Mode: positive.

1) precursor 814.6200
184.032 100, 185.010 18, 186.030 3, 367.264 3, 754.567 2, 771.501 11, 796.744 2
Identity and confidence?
Best ion formula, uncertain: C46H87NO8P+. The selected precursor is its M+2 isotope peak. Retention 1299 s.

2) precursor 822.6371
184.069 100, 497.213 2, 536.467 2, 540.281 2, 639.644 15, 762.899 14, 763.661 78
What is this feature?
Best ion formula, uncertain: C48H89NO7P+. This scan alone may not settle the call. Retention 1304 s.

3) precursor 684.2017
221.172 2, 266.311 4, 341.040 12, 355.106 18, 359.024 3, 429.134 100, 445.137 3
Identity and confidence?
Likely siloxane background ion. This scan alone may not settle the call. Retention 1309 s.

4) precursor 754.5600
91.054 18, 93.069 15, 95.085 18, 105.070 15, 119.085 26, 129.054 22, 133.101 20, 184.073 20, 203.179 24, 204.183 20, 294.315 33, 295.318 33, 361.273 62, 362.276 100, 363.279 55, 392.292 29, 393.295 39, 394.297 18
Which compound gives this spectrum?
Small ions: 133.101 C10H13+, 129.054 C6H9O3+, 119.085 C9H11+. Formula: undetermined. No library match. Retention 1314 s.

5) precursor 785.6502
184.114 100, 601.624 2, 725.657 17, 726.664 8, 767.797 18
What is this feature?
Best ion formula, uncertain: C45H90N2O6P+. This scan alone may not settle the call. Much of the strong signal is not assigned to this ion. Retention 1320 s.

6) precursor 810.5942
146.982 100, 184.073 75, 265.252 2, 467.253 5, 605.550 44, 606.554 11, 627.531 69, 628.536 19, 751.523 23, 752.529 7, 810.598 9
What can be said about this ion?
Neutral losses: C3H9N to 751.523. Best ion formula, uncertain: C44H86NNaO8P+. This scan alone may not settle the call. Retention 1322 s.

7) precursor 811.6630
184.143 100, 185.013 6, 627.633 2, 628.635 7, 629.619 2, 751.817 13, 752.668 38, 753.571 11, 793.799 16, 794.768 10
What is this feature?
Best ion formula, uncertain: C47H92N2O6P+. This scan alone may not settle the call. Much of the strong signal is not assigned to this ion. Retention 1329 s.

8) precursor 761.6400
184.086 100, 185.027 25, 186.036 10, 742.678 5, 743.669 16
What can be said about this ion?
Tentatively the lipid SM 38:1;O2 (C43H87N2O6P, [M+H]+). The selected precursor is its M+2 isotope peak. Retention 1333 s.

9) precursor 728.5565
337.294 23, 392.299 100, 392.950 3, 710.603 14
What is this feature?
The ion is C41H79NO7P+. This scan alone may not settle the call. Retention 1335 s.

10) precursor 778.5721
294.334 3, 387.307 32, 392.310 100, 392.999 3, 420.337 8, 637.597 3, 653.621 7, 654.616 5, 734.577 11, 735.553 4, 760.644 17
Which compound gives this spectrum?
The ion is C45H81NO7P+. This scan alone may not settle the call. Retention 1345 s.

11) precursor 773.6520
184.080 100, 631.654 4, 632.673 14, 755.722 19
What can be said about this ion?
The ion is C44H90N2O6P+. This scan alone may not settle the call. Retention 1349 s.

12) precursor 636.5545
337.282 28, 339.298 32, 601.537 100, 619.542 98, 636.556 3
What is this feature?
Best ion formula, uncertain: C39H74NO5+. Much of the strong signal is not assigned to this ion. Retention 1350 s.

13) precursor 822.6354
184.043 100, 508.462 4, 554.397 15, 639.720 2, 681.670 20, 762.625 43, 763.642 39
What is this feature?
Likely formula C48H88NO7P ([M+H]+, ion C48H89NO7P+). This scan alone may not settle the call. Retention 1350 s.

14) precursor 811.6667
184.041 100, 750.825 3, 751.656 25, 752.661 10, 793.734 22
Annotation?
Best ion formula, uncertain: C47H92N2O6P+. This scan alone may not settle the call. Much of the strong signal is not assigned to this ion. Retention 1352 s.

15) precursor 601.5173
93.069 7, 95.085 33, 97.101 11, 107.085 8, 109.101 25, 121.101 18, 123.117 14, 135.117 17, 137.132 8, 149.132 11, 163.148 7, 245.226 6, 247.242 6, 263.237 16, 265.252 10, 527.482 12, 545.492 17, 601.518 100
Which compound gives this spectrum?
Main product ions: 135.117 C10H15+, 121.101 C9H13+, 109.101 C8H13+, 95.085 C7H11+. Best ion formula, uncertain: C39H69O4+. Retention 1352 s.

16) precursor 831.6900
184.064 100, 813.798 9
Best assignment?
Likely formula C47H95N2O7P ([M+H]+, ion C47H96N2O7P+). This scan alone may not settle the call. Retention 1354 s.

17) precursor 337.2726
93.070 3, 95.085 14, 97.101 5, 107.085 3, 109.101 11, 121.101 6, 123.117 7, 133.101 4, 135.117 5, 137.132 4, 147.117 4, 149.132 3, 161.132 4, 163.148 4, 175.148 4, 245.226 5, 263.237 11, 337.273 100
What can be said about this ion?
Assigned ions: 263.237 C18H31O+, 123.117 C9H15+, 109.101 C8H13+, 95.085 C7H11+. Tentatively the lipid MG 18:2 (C21H38O4, [M+H-H2O]+). Retention 1355 s.

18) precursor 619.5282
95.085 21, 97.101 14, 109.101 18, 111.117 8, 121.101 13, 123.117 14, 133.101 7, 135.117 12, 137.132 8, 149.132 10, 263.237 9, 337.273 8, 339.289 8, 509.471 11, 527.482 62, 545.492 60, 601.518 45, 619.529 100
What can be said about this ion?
Neutral losses: H2O to 601.518. Assigned ions: 601.518 C39H69O4+, 545.492 C36H65O3+, 527.482 C36H63O2+, 109.101 C8H13+, 97.101 C7H13+, 95.085 C7H11+. Likely formula C39H70O5 ([M+H]+, ion C39H71O5+). Retention 1355 s.

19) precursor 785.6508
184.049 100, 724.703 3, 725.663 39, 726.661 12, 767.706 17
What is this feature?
Likely formula C45H89N2O6P ([M+H]+, ion C45H90N2O6P+). Retention 1358 s.

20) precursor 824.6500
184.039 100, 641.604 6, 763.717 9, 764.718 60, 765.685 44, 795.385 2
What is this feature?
Best ion formula, uncertain: C48H91NO7P+. This scan alone may not settle the call. Retention 1359 s.

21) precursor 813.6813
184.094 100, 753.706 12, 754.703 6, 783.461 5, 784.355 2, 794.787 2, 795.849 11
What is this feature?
Best ion formula, uncertain: C47H94N2O6P+. This scan alone may not settle the call. Retention 1361 s.

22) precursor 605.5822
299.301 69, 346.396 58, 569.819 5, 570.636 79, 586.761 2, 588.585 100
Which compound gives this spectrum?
Likely inorganic or metal-containing ion. Retention 1362 s.

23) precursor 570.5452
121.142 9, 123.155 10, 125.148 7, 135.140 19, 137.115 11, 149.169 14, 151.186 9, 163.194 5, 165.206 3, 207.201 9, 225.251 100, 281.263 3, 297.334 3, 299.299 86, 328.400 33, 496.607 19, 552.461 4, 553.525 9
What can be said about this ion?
Best ion formula, uncertain: C35H72NO4+. This scan alone may not settle the call. Retention 1363 s.

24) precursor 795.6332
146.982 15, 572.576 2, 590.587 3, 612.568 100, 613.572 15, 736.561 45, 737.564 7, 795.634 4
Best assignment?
Neutral losses: C3H9N to 736.561. Fragment formulas: 736.561 C41H80NNaO6P+, 146.982 C2H5NaO4P+. Likely formula C44H89N2O6P ([M+Na]+, ion C44H89N2NaO6P+). Class: Sphingolipids. Retention 1364 s.

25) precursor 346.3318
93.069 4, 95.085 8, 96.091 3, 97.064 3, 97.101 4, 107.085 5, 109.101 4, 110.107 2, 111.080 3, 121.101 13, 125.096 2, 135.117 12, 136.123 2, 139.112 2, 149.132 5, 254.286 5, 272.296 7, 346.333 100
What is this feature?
Small ions: 135.117 C10H15+, 121.101 C9H13+, 95.085 C7H11+. Tentative formulas, best first: C20H44NO3+ (70% of fragment height). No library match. Retention 1364 s.

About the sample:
Organism: Homo sapiens
MS platform: LTQ Velos ETD
Material: blood plasma
Method: LC-MS/MS lipidomics positive mode
Clinical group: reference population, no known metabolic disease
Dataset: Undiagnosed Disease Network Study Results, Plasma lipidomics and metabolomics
